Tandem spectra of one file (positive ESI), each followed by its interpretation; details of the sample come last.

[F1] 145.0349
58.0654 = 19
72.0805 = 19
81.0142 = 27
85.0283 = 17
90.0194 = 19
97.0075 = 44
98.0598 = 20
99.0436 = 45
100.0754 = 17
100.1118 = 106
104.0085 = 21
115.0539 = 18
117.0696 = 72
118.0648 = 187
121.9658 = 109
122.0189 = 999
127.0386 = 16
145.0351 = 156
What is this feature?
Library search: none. Formula: undetermined. Retention time: 205 s.

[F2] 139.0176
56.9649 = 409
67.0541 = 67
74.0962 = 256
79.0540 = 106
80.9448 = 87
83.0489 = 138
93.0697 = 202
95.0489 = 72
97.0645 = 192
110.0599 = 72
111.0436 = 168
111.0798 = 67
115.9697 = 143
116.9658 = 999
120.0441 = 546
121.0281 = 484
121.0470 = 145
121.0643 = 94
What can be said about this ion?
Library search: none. Formula: undetermined. Retention time: 205 s.

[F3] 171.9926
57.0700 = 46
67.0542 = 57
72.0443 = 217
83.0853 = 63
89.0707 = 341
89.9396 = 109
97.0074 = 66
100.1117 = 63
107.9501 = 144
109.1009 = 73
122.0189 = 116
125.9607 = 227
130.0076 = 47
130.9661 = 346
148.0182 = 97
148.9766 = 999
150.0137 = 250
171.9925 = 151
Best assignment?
Reads as inorganic or metal-containing ion. (p = 0.80). Retention time: 207 s.

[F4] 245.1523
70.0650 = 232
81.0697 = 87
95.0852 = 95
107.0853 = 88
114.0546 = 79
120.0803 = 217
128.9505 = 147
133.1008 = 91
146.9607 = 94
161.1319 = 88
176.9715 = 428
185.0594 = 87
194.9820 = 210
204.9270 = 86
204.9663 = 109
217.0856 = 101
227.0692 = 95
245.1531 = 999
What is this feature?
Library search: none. Formula: undetermined. By mass alone: 161.1319 C12H17+, 133.1008 C10H13+, 107.0853 C8H11+, 95.0852 C7H11+, 81.0697 C6H9+, 70.0650 C4H8N+. Commonly read as 70.0650 (proline immonium), though other structures fit. Retention time: 208 s.

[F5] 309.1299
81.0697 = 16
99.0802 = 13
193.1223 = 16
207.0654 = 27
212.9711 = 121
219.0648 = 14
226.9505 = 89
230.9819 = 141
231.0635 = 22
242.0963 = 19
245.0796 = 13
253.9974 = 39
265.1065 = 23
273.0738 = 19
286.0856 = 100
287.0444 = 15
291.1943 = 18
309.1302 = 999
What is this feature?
Ion formula probably C14H22NaO6+. Another ion of the same compound would help confirm this. Retention time: 209 s.

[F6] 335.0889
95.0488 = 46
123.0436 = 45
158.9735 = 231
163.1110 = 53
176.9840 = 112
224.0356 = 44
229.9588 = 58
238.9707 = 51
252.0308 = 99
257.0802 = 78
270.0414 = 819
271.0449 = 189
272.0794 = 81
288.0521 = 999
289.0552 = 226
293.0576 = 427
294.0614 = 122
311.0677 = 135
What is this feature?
Reads as calcium adduct ion (CaC11H21NO8+). (p = 0.54). Retention time: 209 s.

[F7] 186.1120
57.0700 = 466 (C4H9+ (C5H7NO3 lost))
67.0542 = 281 (C5H7+ (C4H9NO3 lost))
79.0540 = 169 (C6H7+ (C3H9NO3 lost))
81.0697 = 999 (C6H9+ (C3H7NO3 lost))
82.0730 = 117
85.0282 = 248 (C4H5O2+ (C5H11NO lost))
93.0696 = 218 (C7H9+ (C2H7NO3 lost))
95.0853 = 98 (C7H11+ (C2H5NO3 lost))
102.0547 = 385 (C4H8NO2+ (C5H8O lost))
102.0911 = 467 (C5H12NO+ (C4H4O2 lost))
121.1008 = 872
122.1041 = 166
123.1164 = 289
125.0593 = 138 (C7H9O2+ (C2H7NO lost))
126.0626 = 87
149.0956 = 171
167.1061 = 451
168.1098 = 116
Annotation?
Ion C9H16NO3+, likely [M+H]+ of C9H15NO3; structure open. (p = 0.80). Retention time: 211 s.
Candidates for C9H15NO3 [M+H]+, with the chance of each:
  CC(=O)CC(=O)NC(=O)CC(C)C (in silico) (7%)
  2-methyl-N-(3-oxobutanoyl)butanamide, CCC(C)C(=O)NC(=O)CC(C)=O (6%)
  N-(3-oxobutanoyl)pentanamide, CCCCC(=O)NC(=O)CC(C)=O (4%)
  something else (83%)

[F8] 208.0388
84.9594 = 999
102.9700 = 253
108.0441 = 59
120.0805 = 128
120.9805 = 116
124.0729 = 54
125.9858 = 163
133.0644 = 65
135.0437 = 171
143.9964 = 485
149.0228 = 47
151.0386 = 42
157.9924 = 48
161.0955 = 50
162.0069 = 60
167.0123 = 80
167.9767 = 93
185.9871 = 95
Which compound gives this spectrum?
Reads as calcium adduct ion (CaC7H10N3O2+). (p = 0.63). Retention time: 212 s.

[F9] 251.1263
59.0492 = 454 (C3H7O+ (C11H12O3 lost))
81.0697 = 139 (C6H9+ (C8H10O4 lost))
107.0852 = 137 (C8H11+ (C6H8O4 lost))
139.0386 = 209 (C7H7O3+ (C7H12O lost))
145.1007 = 137 (C11H13+ (C3H6O4 lost))
173.0589 = 250 (C11H9O2+ (C3H10O2 lost))
177.0542 = 295 (C10H9O3+ (C4H10O lost))
177.0904 = 324 (C11H13O2+ (C3H6O2 lost))
189.0908 = 175 (C12H13O2+ (C2H6O2 lost))
191.0697 = 999 (C11H11O3+ (C3H8O lost))
205.0853 = 547 (C12H13O3+ (C2H6O lost))
205.1202 = 190
209.1164 = 153 (C12H17O3+ (C2H2O lost))
210.0758 = 139
233.0803 = 658
233.1162 = 468 (C14H17O3+ (H2O lost))
233.1533 = 150
251.1269 = 708 (C14H19O4+ (precursor))
What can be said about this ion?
Ion C14H19O4+, likely [M+H]+ of C14H18O4; structure open. (p = 0.84). Retention time: 217 s.

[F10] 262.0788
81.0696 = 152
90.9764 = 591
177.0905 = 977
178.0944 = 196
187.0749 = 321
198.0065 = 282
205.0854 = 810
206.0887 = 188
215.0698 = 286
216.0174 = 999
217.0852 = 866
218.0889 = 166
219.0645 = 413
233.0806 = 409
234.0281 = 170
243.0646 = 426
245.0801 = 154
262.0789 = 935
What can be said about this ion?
Ion formula probably C14H13O5+. What was isolated is the M+1 isotope of that ion. (p = 0.74). Retention time: 217 s.

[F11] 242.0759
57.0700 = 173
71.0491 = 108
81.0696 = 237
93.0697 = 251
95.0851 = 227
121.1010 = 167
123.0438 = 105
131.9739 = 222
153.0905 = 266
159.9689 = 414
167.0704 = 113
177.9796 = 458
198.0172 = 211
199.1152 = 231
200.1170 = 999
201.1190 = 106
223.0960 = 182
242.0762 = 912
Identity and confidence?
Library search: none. Formula: undetermined. By mass alone: 71.0491 C4H7O+, 57.0700 C4H9+. Retention time: 218 s.

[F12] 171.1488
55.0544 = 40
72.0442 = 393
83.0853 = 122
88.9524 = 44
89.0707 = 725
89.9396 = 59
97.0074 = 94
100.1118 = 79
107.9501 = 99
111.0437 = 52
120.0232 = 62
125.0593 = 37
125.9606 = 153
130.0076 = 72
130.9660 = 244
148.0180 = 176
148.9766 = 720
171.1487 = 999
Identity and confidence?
[M+H]+ of C9H18N2O; best candidate, uncertain: 3-Cyclohexyl-1,1-dimethylurea, CN(C)C(=O)NC1CCCCC1. Retention time: 219 s.

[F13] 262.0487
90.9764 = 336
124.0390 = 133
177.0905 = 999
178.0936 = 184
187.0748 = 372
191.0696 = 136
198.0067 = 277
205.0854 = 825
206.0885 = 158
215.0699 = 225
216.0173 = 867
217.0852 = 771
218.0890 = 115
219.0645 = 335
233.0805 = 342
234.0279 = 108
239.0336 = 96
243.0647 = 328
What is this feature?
Reads as calcium adduct ion (CaC7H15N4O2Cl+). (p = 0.64). Retention time: 219 s.

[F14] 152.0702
67.0542 = 54 (C5H7+ (C3H3NO2 lost))
79.0540 = 99 (C6H7+ (C2H3NO2 lost))
83.0489 = 49 (C5H7O+ (C3H3NO lost))
93.0697 = 77 (C7H9+ (CHNO2 lost))
97.0282 = 50 (C5H5O2+ (C3H5N lost))
105.0696 = 47
107.0488 = 79 (C7H7O+ (CH3NO lost))
107.0852 = 132
110.0598 = 999 (C6H8NO+ (C2H2O lost))
111.0438 = 147 (C6H7O2+ (C2H3N lost))
111.0801 = 113
111.9679 = 47
121.0281 = 52 (C7H5O2+ (CH5N lost))
125.0593 = 53 (C7H9O2+ (HCN lost))
125.0957 = 71
135.0438 = 74 (C8H7O2+ (NH3 lost))
135.0801 = 118
152.0699 = 191 (C8H10NO2+ (precursor))
Annotation?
[M+H]+ of C8H9NO2; best candidate, uncertain: Acetaminophen, CC(=O)Nc1ccc(O)cc1. (p = 0.50). Retention time: 220 s.
Candidates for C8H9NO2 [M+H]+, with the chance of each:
  Acetaminophen, CC(=O)Nc1ccc(O)cc1 (50%)
  3-Acetamidophenol, CC(=O)Nc1cccc(O)c1 (13%)
  N-(6-oxocyclohexa-1,4-dien-1-yl)acetamide, CC(=O)NC1=CCC=CC1=O (3%)
  something else (34%)

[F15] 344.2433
62.0601 = 66 (C2H8NO+)
81.0696 = 126 (C6H9+)
95.0487 = 156 (C6H7O+)
101.0231 = 68 (C4H5O3+)
102.0911 = 999 (C5H12NO+)
107.0852 = 72 (C8H11+)
109.1010 = 200 (C8H13+)
123.0436 = 129 (C7H7O2+)
123.1164 = 227 (C9H15+)
145.1009 = 71 (C11H13+ (C7H21NO5 lost))
147.1165 = 59 (C11H15+ (C7H19NO5 lost))
155.0697 = 73 (C8H11O3+ (C10H23NO2 lost))
187.1474 = 61 (C14H19+ (C4H15NO5 lost))
189.1628 = 64 (C14H21+ (C4H13NO5 lost))
204.1226 = 58 (C9H18NO4+ (C9H16O lost))
244.1538 = 227 (C12H22NO4+ (C6H12O lost))
280.0489 = 94
344.2423 = 561 (C18H34NO5+ (precursor))
Annotation?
Ion C18H34NO5+, likely [M+H]+ of C18H33NO5; structure open. (p = 0.90). Retention time: 221 s.
Candidates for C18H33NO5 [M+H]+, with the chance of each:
  CCCOC(=O)CCC(=O)OC1CC(C)(C)N(CCO)C(C)(C)C1 (in silico) (7%)
  CC(C)OC(=O)CCC(=O)OC1CC(C)(C)N(CCO)C(C)(C)C1 (in silico) (4%)
  something else (89%)

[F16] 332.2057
67.0541 = 200 (C5H7+)
81.0697 = 262 (C6H9+)
93.0696 = 295 (C7H9+)
95.0490 = 307 (C6H7O+)
95.0854 = 281 (C7H11+)
107.0851 = 310 (C8H11+)
109.1009 = 850 (C8H13+)
113.0595 = 243 (C6H9O2+)
119.0850 = 233 (C9H11+)
121.1011 = 232 (C9H13+)
123.0437 = 516 (C7H7O2+)
135.1163 = 236 (C10H15+ (C6H15NO6 lost))
141.0548 = 261 (C7H9O3+ (C9H21NO3 lost))
203.1049 = 181
268.0473 = 770
286.0588 = 999
291.0638 = 587
313.2162 = 504
Which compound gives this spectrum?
Ion C16H30NO6+, likely [M+NH4]+ of C16H26O6; structure open. This scan alone may not settle the call. (p = 0.78). Retention time: 222 s.

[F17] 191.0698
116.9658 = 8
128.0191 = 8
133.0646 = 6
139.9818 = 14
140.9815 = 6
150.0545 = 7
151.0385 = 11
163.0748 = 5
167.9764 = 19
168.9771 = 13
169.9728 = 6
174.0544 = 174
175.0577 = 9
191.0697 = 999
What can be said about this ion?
Ion formula C11H11O3+; adduct and structure open. This scan alone may not settle the call. Retention time: 222 s.

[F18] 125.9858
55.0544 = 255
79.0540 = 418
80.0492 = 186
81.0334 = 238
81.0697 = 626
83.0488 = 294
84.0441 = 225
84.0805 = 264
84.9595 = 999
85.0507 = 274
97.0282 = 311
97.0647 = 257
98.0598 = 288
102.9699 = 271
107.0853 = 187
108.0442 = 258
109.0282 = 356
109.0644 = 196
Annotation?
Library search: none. Formula: undetermined. Retention time: 223 s.

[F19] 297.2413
67.0542 = 416 (C5H7+)
69.0698 = 300 (C5H9+)
71.0853 = 558 (C5H11+)
81.0697 = 853 (C6H9+)
83.0854 = 251 (C6H11+)
95.0853 = 699 (C7H11+)
97.1007 = 234 (C7H13+)
99.0802 = 479 (C6H11O+ (C12H22O2 lost))
107.0852 = 314 (C8H11+ (C10H22O3 lost))
109.1010 = 344 (C8H13+ (C10H20O3 lost))
121.1010 = 260 (C9H13+ (C9H20O3 lost))
135.1163 = 235 (C10H15+ (C8H18O3 lost))
147.1163 = 266 (C11H15+ (C7H18O3 lost))
204.9329 = 315
232.9274 = 999
250.9379 = 790
256.2623 = 280
279.2305 = 616 (C18H31O2+ (H2O lost))
Annotation?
Ion formula C18H33O3+; adduct and structure open. (p = 1.00). Retention time: 223 s.

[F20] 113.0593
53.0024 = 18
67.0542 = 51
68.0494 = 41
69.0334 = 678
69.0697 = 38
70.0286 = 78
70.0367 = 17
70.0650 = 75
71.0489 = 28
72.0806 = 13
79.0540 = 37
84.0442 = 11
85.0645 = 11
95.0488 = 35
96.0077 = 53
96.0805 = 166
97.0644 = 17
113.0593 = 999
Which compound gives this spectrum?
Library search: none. Formula: undetermined. By mass alone: 95.0488 C6H7O+, 79.0540 C6H7+, 70.0286 C3H4NO+, 69.0697 C5H9+, 69.0334 C4H5O+, 68.0494 C4H6N+, 67.0542 C5H7+. Retention time: 224 s.

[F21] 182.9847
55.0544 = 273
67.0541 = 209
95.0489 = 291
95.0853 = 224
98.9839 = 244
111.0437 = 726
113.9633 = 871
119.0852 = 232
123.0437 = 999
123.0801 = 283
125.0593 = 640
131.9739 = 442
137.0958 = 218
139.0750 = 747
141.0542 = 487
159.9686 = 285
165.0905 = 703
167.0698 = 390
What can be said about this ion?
Reads as iron adduct ion (FeC5H7N2O2+). This scan alone may not settle the call. (p = 0.92). Retention time: 225 s.

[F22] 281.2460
55.0544 = 289 (C4H7+)
57.0700 = 284 (C4H9+)
67.0542 = 375 (C5H7+)
69.0698 = 819 (C5H9+)
81.0697 = 614 (C6H9+)
83.0852 = 603 (C6H11+ (C12H22O2 lost))
95.0853 = 576 (C7H11+ (C11H22O2 lost))
97.1009 = 639 (C7H13+ (C11H20O2 lost))
109.1009 = 405 (C8H13+ (C10H20O2 lost))
121.1010 = 289 (C9H13+ (C9H20O2 lost))
133.1008 = 348 (C10H13+ (C8H20O2 lost))
147.1161 = 270 (C11H15+ (C7H18O2 lost))
212.9711 = 532
226.9505 = 795
240.9660 = 440
245.0801 = 641
245.2253 = 358 (C18H29+ (2 H2O lost))
258.0911 = 999
Best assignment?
Ion formula C18H33O2+; adduct and structure open. (p = 1.00). Retention time: 225 s.

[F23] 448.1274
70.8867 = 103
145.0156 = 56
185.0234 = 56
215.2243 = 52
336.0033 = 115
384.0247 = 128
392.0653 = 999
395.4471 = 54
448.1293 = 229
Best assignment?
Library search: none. Tentative formulas, best first: C18H28NO8P2+ 0.36. Neutral losses: C4H8 to 392.0653. Retention time: 226 s.

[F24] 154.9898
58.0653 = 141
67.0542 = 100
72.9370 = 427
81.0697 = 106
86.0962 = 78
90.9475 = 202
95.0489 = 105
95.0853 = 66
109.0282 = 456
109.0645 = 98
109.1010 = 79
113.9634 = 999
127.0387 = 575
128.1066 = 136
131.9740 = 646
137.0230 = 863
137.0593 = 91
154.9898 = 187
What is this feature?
Reads as iron adduct ion (FeC4H7N2O+). (p = 0.93). Retention time: 227 s.

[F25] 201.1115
57.0700 = 227 (C4H9+ (C6H8O4 lost))
79.0541 = 276 (C6H7+ (C4H10O4 lost))
93.0697 = 319 (C7H9+ (C3H8O4 lost))
95.0853 = 149 (C7H11+ (C3H6O4 lost))
109.1009 = 218 (C8H13+ (C2H4O4 lost))
119.0852 = 280 (C9H11+ (CH6O4 lost))
121.1009 = 204 (C9H13+ (CH4O4 lost))
127.0276 = 125
137.0958 = 310 (C9H13O+ (CH2O2 + H2O lost))
144.0542 = 133
147.0801 = 289 (C10H11O+ (3 H2O lost))
148.0514 = 182
154.0940 = 137
155.0958 = 273
157.0572 = 495
165.0906 = 999 (C10H13O2+ (2 H2O lost))
183.1025 = 500
201.1124 = 366 (C10H17O4+ (precursor))
Which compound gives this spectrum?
Ion C10H17O4+, likely [M+H]+ of C10H16O4; structure open. (p = 0.78). Retention time: 228 s.

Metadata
Instrument: Q Exactive
Sample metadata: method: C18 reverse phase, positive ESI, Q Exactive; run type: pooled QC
Dataset: Chemical and Genetic Fungal Diversity
